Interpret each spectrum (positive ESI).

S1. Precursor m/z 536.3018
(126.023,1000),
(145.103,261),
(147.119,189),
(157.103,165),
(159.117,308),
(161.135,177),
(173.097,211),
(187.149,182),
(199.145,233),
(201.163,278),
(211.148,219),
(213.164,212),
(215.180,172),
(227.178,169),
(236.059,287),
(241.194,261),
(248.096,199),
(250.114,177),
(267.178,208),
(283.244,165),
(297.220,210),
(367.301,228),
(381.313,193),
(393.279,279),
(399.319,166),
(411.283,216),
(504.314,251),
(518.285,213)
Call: Ion formula probably C29H46NO6S+. Another ion of the same compound would help confirm this. Retention 4.4 min.
Annotated peaks: 381.313: C27H41O+ | 297.220: C21H29O+ | 248.096: C10H18NO4S+ | 241.194: C18H25+ | 236.059: C8H14NO5S+ | 227.178: C17H23+ | 215.180: C16H23+ | 213.164: C16H21+ | 211.148: C16H19+ | 201.163: C15H21+ | 187.149: C14H19+ | 173.097: C12H13O+ | 161.135: C9H21S+ | 159.117: C12H15+ | 157.103: C9H17S+ | 147.119: C8H19S+ | 145.103: C8H17S+ | 126.023: C2H8NO3S+

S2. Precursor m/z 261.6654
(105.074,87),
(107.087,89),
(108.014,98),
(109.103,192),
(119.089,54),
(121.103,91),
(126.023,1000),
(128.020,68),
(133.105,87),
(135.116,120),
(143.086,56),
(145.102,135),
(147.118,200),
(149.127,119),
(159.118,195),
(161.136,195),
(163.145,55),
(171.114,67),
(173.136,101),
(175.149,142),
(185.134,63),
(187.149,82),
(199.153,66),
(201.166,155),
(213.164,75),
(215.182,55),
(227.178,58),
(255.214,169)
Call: Not annotated. Retention 4.8 min.

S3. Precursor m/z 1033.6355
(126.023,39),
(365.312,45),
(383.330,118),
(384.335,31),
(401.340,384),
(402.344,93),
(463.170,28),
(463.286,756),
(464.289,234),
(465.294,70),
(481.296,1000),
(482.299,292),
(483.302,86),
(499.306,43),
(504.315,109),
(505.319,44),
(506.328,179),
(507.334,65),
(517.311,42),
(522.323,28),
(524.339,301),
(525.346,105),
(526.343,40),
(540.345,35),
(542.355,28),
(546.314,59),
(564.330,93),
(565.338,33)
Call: Ion formula probably C54H97O14S2+. Likely class: Steroids and steroid derivatives. Retention 5.2 min.
Annotated peaks: 401.340: C27H45O2+ | 383.330: C27H43O+

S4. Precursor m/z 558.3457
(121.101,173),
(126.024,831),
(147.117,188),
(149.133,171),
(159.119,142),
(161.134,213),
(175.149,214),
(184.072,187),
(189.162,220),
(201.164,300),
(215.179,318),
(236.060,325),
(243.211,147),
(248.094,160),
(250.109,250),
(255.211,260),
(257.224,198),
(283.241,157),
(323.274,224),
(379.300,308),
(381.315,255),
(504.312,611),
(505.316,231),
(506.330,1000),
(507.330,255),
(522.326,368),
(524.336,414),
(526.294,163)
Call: Ion formula C29H52NO7S+; adduct and structure open. Likely class: Steroids and steroid derivatives. Retention 5.2 min.
Annotated peaks: 522.326: C29H48NO5S+ (2 H2O lost) | 504.312: C29H46NO4S+ (3 H2O lost) | 323.274: C21H39S+ | 283.241: C21H31+ | 257.224: C19H29+ | 255.211: C19H27+ | 243.211: C18H27+ | 236.060: C8H14NO5S+ | 215.179: C16H23+ | 201.164: C15H21+ | 189.162: C14H21+ | 175.149: C13H19+ | 161.134: C12H17+ | 149.133: C11H17+ | 147.117: C11H15+ | 126.024: C2H8NO3S+ | 121.101: C9H13+

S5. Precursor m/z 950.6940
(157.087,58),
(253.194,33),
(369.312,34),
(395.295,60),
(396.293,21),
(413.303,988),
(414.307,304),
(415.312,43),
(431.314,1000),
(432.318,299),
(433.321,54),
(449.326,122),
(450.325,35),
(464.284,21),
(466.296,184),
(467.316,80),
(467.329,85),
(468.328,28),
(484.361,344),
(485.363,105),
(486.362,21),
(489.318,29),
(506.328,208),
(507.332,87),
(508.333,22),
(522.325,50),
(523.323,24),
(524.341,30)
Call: [2M+NH4]+ of C27H46O6; probably CC(CCC(O)C(C)C(=O)O)C1CCC2C3C(O)CC4CC(O)CCC4(C)C3CC(O)C12C or a near isomer. Likely class: Steroids and steroid derivatives. Another ion of the same compound would help confirm this. Retention 5.0 min.
Annotated peaks: 467.329: C34H43O+ | 467.316: C30H43O4+ | 466.296: C29H40NO4+ | 449.326: C27H45O5+ | 431.314: C27H43O4+ | 413.303: C27H41O3+ | 395.295: C27H39O2+ | 157.087: C8H13O3+

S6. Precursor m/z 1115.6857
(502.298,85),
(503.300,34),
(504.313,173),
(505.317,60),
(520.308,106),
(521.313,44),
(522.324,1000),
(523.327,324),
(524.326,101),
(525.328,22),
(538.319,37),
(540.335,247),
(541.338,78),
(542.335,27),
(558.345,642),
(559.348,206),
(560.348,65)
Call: Ion formula C58H103N2O14S2+; adduct and structure open. Much of the strong signal is not assigned to this ion. Retention 4.8 min.

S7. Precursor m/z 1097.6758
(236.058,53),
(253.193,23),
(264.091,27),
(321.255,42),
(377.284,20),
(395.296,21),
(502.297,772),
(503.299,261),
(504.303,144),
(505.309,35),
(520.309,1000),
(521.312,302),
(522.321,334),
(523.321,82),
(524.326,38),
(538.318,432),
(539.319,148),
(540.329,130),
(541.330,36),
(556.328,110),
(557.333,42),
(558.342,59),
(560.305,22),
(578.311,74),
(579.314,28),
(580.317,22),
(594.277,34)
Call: Ion formula probably C58H101N2O13S2+. Another ion of the same compound would help confirm this. Much of the strong signal is not assigned to this ion. Retention 4.9 min.

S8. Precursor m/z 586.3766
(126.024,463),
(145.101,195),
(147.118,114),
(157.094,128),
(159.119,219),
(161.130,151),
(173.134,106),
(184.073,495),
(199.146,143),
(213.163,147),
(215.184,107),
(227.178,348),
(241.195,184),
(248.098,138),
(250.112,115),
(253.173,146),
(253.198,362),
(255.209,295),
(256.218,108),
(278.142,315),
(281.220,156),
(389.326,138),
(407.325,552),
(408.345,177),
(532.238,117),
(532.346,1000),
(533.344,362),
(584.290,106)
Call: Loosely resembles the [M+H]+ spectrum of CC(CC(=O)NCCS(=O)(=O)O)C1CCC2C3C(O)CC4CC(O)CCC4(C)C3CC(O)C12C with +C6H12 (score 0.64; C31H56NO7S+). Neutral losses: 3 H2O to 532.346. Retention 5.3 min.

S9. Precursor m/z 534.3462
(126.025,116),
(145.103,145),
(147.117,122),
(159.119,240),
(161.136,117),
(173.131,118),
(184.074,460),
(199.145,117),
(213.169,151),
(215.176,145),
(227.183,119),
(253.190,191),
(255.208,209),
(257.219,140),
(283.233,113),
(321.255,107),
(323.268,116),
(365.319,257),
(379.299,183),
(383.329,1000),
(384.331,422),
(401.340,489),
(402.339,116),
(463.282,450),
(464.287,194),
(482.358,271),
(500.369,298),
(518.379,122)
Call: Fragments with one fitting formula: 147.117 C11H15+. Retention 5.2 min.

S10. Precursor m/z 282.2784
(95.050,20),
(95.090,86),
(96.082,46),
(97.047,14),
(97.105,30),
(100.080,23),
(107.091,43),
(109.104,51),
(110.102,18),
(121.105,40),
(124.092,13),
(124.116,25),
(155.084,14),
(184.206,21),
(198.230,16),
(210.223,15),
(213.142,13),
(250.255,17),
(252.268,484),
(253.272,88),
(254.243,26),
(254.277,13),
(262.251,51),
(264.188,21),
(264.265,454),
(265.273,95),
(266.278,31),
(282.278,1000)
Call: Ion formula C18H36NO+; adduct and structure open. This scan alone may not settle the call. Retention 5.4 min.

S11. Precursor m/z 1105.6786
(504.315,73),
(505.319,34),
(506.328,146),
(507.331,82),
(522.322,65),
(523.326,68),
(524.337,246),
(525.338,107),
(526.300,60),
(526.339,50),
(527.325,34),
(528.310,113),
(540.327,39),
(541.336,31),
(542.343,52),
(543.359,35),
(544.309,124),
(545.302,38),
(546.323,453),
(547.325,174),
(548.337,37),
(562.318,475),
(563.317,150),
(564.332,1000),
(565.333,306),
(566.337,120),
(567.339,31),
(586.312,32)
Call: Ion formula probably C58H102N2NaO12S2+. Much of the strong signal is not assigned to this ion. Retention 5.3 min.

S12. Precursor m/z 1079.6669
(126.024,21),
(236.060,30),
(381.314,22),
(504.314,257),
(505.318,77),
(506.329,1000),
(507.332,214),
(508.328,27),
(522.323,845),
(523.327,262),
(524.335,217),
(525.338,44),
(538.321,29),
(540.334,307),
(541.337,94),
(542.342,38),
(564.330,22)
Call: Ion formula probably C58H99N2O12S2+. Another ion of the same compound would help confirm this. Much of the strong signal is not assigned to this ion. Retention 5.1 min.

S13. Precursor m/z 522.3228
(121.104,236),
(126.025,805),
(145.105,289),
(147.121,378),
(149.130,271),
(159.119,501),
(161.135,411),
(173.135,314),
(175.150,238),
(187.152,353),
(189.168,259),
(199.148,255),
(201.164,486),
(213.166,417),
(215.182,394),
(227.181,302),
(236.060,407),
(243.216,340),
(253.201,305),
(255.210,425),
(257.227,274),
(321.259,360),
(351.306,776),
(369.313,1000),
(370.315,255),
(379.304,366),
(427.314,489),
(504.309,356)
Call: Ion formula probably C29H48NO5S+. Retention 4.8 min.
Annotated peaks: 369.313: C26H41O+ | 255.210: C19H27+ | 253.201: C16H29S+ | 243.216: C15H31S+ | 236.060: C8H14NO5S+ | 215.182: C13H27S+ | 201.164: C15H21+ | 199.148: C15H19+ | 189.168: C11H25S+ | 187.152: C11H23S+ | 175.150: C13H19+ | 173.135: C10H21S+ | 161.135: C9H21S+ | 159.119: C9H19S+ | 147.121: C8H19S+ | 145.105: C8H17S+

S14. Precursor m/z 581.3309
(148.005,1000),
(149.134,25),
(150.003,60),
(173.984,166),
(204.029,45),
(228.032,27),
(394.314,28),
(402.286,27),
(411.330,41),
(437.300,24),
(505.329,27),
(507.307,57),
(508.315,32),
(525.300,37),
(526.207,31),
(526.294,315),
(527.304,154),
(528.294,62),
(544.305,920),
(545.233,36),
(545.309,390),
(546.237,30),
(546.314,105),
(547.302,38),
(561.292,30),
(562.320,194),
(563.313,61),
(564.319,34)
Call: Ion formula probably C29H51NNaO7S+. The selected precursor is its M+1 isotope peak. Retention 4.5 min.

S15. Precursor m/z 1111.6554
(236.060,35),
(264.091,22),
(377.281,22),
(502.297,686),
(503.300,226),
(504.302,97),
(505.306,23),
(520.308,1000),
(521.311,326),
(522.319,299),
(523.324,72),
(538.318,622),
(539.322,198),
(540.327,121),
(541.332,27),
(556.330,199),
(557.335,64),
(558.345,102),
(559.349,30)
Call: Ion formula probably C58H99N2O14S2+. Much of the strong signal is not assigned to this ion. Retention 4.9 min.

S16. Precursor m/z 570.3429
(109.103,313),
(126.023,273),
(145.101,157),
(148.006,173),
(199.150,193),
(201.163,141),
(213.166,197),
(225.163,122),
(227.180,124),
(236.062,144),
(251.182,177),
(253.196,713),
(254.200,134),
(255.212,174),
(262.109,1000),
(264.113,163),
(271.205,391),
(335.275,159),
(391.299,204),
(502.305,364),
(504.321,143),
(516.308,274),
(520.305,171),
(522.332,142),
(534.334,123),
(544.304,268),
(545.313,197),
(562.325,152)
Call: Ion formula C30H52NO7S+; adduct and structure open. Likely class: Steroids and steroid derivatives. This scan alone may not settle the call. Retention 4.5 min.
Annotated peaks: 520.305: C29H46NO5S+ (CH6O2 lost) | 391.299: C28H39O+ | 335.275: C22H39S+ | 271.205: C19H27O+ | 227.180: C17H23+ | 225.163: C17H21+ | 201.163: C15H21+ | 148.006: C4H6NO3S+ | 145.101: C11H13+ | 126.023: C2H8NO3S+ | 109.103: C8H13+

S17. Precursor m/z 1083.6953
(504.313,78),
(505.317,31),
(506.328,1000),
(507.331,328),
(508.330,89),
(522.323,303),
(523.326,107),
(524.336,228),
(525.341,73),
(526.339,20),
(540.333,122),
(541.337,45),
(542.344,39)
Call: Ion formula C58H103N2O12S2+; adduct and structure open. Retention 5.1 min.

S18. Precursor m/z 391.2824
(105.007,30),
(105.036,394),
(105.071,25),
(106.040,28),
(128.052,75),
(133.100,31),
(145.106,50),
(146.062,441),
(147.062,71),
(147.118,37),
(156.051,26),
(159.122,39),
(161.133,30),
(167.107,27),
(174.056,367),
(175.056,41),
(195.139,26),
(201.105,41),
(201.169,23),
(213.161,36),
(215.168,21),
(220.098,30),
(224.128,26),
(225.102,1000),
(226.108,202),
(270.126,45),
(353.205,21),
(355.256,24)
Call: Ion formula probably C24H39O4+. This scan alone may not settle the call. Much of the strong signal is not assigned to this ion. Retention 4.5 min.

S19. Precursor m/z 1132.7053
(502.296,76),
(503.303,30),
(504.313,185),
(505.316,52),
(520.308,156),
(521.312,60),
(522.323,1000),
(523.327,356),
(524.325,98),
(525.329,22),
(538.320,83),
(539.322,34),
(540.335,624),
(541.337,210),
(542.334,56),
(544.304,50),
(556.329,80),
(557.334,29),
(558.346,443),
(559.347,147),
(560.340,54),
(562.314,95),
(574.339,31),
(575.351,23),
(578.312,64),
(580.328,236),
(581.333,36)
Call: Ion formula C58H106N3O14S2+; adduct and structure open. Another ion of the same compound would help confirm this. Much of the strong signal is not assigned to this ion. Retention 4.7 min.

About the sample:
Source given for the study: animalia
MS platform: maXis
Preparation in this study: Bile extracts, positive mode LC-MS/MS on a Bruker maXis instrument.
Material: bile
Method: positive mode LC-MS/MS, maXis
Project: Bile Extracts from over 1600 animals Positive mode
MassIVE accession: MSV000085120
